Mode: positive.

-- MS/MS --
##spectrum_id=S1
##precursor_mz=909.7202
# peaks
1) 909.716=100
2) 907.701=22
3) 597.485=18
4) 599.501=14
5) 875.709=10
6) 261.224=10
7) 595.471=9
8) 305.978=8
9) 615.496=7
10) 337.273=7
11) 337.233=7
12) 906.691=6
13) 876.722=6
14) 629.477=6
No confident formula. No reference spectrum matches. Retention 10.4 min.

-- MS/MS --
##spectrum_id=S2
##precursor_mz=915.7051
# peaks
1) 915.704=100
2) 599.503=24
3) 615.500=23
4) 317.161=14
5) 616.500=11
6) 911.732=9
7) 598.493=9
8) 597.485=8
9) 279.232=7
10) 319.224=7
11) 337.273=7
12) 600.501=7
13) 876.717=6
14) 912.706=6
No confident formula. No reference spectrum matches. Retention 10.4 min.

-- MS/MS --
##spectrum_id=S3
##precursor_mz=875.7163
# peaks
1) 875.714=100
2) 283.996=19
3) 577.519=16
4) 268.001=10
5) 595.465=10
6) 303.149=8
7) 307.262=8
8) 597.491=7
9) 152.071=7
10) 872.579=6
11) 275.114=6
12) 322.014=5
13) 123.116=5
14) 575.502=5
Best ion formula, uncertain: C57H95O6+. A better scan would help confirm this. Retention 10.6 min.

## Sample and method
Acquired on: maXis
Sample: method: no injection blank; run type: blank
Study: GFOP - Food - Plate15 grain
Keywords: Global FoodOmics, GFOP, food, grain, metabolome, microbiome
